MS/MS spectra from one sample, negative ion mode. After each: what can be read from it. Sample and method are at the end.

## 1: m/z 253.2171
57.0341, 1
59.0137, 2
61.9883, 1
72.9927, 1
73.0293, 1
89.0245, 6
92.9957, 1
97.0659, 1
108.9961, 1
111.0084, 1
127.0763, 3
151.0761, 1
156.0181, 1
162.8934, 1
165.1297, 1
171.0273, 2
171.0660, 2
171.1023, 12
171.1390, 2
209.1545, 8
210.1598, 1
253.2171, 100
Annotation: Ion formula C16H29O2-; adduct and structure open. RT = 25.9 min CE 30.

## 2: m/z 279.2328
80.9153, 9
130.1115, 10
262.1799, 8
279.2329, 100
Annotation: Ion formula C18H31O2-; adduct and structure open. A better scan would help confirm this. RT = 25.9 min CE 30.

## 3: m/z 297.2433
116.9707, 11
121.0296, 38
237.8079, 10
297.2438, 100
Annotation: Ion formula C18H33O3-; adduct and structure open. A better scan would help confirm this. The spectrum may be mixed. RT = 25.9 min CE 30.

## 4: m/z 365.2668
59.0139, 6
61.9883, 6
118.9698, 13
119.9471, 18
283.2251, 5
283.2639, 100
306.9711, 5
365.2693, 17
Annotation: Ion formula probably C20H38NaO4-. Another ion of the same compound would help confirm this. Estimated probability 0.79. RT = 25.9 min CE 30.
Peaks: 59.0139: C2H3O2-; 283.2251: C15H32NaO3-; 283.2639: C18H35O2-; 365.2693: precursor

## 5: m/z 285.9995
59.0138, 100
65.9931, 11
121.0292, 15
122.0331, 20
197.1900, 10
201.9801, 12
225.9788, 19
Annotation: Precursor loses C2H4O2 to 225.9788. Formula candidates: C6H10ClN3O6P-, score 0.13; C5H10N3O7P2-, score 0.12; C7H10Cl2N3O5-, score 0.09. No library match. RT = 25.9 min CE 30.

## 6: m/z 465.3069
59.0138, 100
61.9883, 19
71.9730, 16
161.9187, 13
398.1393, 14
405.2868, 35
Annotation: Precursor loses C2H4O2 to 405.2868. Formula candidates: C24H41N4O5-, score 0.17. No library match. RT = 25.9 min CE 30.

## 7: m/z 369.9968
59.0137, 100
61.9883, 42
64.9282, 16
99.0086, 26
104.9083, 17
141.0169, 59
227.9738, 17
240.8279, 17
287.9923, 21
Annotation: Probably not a sample metabolite as such: magnesium adduct ion, MgC16H9NO6Cl-. Estimated probability 0.51. The spectrum may be mixed. RT = 25.9 min CE 30.

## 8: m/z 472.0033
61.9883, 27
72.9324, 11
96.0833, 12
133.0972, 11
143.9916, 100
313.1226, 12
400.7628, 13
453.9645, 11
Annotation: Formula candidates: C13H14NO16S-, score 0.27. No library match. RT = 25.9 min CE 30.

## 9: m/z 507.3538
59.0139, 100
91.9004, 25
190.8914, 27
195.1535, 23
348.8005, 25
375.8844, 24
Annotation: Formula candidates: C26H51O9-, score 0.17. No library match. RT = 25.9 min CE 30.

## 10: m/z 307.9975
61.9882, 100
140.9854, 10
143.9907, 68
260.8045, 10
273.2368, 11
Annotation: Probably not a sample metabolite as such: salt cluster ion, C6H9NO9Na3-. Estimated probability 0.96. RT = 25.9 min CE 30.

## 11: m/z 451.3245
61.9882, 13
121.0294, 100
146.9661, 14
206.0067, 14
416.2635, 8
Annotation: Formula candidates: C27H47O3S-, score 0.12. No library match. The spectrum may be mixed. RT = 25.9 min CE 30.

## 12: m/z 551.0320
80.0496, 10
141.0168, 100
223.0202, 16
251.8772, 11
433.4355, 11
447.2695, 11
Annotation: Probably not a sample metabolite as such: salt cluster ion, C14H21O14Na6-. A better scan would help confirm this. Estimated probability 0.92. RT = 25.9 min CE 30.

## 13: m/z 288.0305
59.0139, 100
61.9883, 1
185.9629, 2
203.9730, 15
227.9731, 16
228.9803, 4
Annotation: Formula candidates: C7H15NO7PS-, score 0.14. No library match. The spectrum may be mixed. RT = 25.9 min CE 30.

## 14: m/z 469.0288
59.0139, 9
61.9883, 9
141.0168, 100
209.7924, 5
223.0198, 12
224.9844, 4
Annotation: Probably not a sample metabolite as such: salt cluster ion, C12H18O12Na5-. Estimated probability 0.92. RT = 26.0 min CE 30.

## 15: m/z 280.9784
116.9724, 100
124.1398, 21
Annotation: Probably not a sample metabolite as such: salt cluster ion, C6H9O6ClNa3-. A better scan would help confirm this. Estimated probability 0.92. The spectrum may be mixed. RT = 26.0 min CE 30.

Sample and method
Organism: Caenorhabditis elegans
Instrument: Thermo Orbitrap ID-X Tribrid
Study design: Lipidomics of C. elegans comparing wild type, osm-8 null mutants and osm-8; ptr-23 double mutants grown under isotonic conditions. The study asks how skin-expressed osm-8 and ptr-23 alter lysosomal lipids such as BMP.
Material: whole worms (day 1 adults)
Genotype: osm-8(dr170) mutant
Medium: NGM plates with OP50, 51 mM NaCl
Time: day 1 adult
Method: negative mode lipidomics, C18
Data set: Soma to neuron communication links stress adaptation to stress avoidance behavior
